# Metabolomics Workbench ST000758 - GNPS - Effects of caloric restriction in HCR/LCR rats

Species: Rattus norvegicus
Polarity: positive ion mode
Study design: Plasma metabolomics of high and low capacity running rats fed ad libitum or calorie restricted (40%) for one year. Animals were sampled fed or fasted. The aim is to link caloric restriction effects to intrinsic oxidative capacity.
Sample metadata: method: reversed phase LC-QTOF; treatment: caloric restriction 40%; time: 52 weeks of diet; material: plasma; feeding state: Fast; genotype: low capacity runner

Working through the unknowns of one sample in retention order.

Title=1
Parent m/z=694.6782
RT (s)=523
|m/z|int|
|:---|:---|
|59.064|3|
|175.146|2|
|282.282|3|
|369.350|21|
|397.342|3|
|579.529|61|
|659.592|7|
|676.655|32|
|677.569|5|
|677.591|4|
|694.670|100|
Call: Reads as inorganic or metal-containing ion. A better scan would help confirm this. Confidence 0.78.

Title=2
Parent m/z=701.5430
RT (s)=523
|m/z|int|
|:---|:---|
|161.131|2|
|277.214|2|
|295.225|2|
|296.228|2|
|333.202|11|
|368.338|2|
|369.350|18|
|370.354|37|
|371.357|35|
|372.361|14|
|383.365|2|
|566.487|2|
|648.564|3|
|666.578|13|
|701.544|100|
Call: Ion formula probably C47H73O4+. A better scan would help confirm this.

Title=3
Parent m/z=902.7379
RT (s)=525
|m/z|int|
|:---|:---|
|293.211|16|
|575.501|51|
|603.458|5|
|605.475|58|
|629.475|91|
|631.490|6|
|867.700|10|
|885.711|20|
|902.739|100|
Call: Ion formula probably C55H100NO8+.
Peaks: 293.211 C18H29O3+; 575.501 C37H67O4+; 603.458 C37H63O6+; 605.475 C37H65O6+; 629.475 C39H65O6+; 631.490 C39H67O6+; 885.711 C55H97O8+; 902.739 precursor

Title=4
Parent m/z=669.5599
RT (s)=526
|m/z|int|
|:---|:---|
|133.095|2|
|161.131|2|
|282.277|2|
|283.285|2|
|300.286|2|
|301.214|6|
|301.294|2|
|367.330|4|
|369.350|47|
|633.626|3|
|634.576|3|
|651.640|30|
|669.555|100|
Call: Ion formula probably C47H73O2+. A better scan would help confirm this. Confidence 0.57.
Candidates for C47H72O2 [M+H]+, with the chance of each: CC(C=CC1=C(C)CCCC1(C)C)=CC=CC(C)=CC(=O)OC1CCC2(C)C(=CCC3C2CCC2(C)C(C(C)CCCC(C)C)CCC32)C1 0.14; CC(C=CC1=C(C)CCCC1(C)C)=CC=CC(C)=CC(=O)OC1CCC2(C)C(=CCC3C4CC(C(C)CCCC(C)C)CC4(C)CCC32)C1 0.06; something else 0.80
Peaks: 301.214 C20H29O2+; 369.350 C27H45+; 669.555 precursor

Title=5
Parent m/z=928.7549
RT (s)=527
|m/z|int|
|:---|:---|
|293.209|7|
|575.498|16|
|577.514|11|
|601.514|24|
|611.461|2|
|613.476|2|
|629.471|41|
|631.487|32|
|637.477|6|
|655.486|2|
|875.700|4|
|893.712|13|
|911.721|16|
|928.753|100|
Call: Ion formula probably C57H102NO8+. A better scan would help confirm this.

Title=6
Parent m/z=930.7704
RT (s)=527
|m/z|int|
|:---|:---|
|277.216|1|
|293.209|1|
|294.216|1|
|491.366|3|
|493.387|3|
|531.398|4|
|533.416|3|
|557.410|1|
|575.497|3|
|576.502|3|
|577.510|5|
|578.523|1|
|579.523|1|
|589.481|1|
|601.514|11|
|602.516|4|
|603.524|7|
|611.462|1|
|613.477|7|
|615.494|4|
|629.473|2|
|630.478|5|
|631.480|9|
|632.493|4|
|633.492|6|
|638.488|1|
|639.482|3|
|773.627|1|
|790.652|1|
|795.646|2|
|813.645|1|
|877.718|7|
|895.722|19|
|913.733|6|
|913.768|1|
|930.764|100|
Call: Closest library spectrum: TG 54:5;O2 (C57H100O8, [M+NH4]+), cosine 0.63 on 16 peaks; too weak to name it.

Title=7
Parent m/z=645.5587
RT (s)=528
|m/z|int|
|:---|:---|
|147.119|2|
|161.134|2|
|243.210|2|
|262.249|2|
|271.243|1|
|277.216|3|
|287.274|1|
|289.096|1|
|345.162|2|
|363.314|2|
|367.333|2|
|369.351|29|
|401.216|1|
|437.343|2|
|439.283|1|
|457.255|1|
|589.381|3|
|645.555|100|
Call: Probably CE 18:4, C45H72O2, as [M+H]+. Confidence 0.76.
Peaks: 243.210 C18H27+; 271.243 C20H31+; 277.216 C18H29O2+; 287.274 C21H35+; 367.333 C27H43+; 369.351 C27H45+; 437.343 C30H45O2+; 645.555 precursor

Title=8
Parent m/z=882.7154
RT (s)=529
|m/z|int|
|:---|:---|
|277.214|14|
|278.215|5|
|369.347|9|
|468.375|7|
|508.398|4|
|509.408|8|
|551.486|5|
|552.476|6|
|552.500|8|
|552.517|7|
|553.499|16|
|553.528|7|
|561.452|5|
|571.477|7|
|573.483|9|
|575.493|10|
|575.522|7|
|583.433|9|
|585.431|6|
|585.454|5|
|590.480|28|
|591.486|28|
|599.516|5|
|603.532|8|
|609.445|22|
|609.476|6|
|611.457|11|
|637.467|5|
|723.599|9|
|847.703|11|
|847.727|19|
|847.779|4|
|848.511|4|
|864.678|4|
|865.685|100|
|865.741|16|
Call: Ion formula probably C55H96NO7+. Confidence 0.54.
Peaks: 277.214 C18H29O2+; 508.398 C30H54NO5+; 551.486 C38H63O2+; 552.476 C37H62NO2+; 552.500 C34H66NO4+; 552.517 C38H66NO+; 553.499 C38H65O2+; 561.452 C35H61O5+; 573.483 C37H65O4+; 575.493 C36H65NO4+•; 583.433 C37H59O5+; 585.454 C37H61O5+; 590.480 C36H64NO5+; 591.486 C36H65NO5+•; 603.532 C39H71O4+; 611.457 C38H61NO5+•; 847.703 C55H93NO5+•; 865.685 C55H93O7+

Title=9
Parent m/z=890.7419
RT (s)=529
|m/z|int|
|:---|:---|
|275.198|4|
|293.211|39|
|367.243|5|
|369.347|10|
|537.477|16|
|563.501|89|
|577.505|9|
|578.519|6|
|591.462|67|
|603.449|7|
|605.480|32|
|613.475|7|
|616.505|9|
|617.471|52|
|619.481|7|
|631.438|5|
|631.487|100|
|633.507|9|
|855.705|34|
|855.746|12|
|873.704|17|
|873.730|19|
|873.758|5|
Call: Ion formula probably C54H100NO8+. Confidence 0.90.
Peaks: 293.211 C18H29O3+; 367.243 C28H31+; 563.501 C36H67O4+; 577.505 C33H69O7+; 578.519 C36H68NO4+; 591.462 C36H63O6+; 605.480 C37H65O6+; 633.507 C39H69O6+; 855.705 C54H95O7+

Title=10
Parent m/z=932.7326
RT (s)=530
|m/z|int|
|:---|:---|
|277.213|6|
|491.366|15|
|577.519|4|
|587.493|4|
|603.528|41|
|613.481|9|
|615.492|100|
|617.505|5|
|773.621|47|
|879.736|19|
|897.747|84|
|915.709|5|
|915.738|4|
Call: Ion formula probably C57H99NNaO7+. This ion alone may not settle the call. Confidence 0.78.
Peaks: 277.213 C16H30NaO2+; 603.528 C37H72NaO4+; 615.492 C37H68NaO5+; 773.621 C46H86NaO7+; 879.736 C56H97NO6+•; 915.709 C57H96NaO7+

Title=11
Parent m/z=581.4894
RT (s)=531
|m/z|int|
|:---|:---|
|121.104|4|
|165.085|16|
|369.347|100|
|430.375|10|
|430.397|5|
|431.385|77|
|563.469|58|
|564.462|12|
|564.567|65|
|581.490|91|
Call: C37H66NaO3+; most likely C37H66O3 as [M+Na]+. No structure assigned. This ion alone may not settle the call. Confidence 0.77.

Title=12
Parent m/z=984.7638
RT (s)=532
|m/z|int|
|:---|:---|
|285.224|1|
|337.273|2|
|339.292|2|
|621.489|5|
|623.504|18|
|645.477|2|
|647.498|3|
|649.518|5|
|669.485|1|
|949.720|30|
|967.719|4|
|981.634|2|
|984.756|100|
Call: Ion formula probably C63H102NO7+.

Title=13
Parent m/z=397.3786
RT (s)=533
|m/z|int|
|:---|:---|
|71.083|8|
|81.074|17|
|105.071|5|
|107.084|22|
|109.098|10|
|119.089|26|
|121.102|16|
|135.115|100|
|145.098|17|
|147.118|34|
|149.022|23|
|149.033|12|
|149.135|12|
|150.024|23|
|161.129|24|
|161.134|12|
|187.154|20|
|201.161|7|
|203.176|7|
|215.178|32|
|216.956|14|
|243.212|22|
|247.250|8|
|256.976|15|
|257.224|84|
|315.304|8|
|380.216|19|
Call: Ion formula probably C29H49+. Possibly formed in the source.

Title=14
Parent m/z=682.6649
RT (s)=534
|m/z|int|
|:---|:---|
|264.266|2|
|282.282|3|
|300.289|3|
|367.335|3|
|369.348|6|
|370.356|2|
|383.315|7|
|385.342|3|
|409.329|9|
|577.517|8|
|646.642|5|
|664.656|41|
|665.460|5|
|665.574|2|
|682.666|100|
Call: Ion formula probably C43H88NO4+. A better scan would help confirm this. Confidence 0.80.
Peaks: 300.289 C18H38NO2+; 367.335 C27H43+; 664.656 C43H86NO3+; 682.666 precursor

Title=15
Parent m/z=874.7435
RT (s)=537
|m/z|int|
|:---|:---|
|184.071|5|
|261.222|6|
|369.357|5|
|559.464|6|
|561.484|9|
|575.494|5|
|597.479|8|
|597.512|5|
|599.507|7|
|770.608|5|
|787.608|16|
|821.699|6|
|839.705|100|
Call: Ion formula probably C54H100NO7+.

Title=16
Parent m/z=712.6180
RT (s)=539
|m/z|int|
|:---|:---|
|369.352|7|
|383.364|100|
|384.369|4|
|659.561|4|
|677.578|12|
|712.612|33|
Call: Ion formula probably C46H82NO4+. Confidence 0.54.
Peaks: 369.352 C27H45+; 383.364 C28H47+
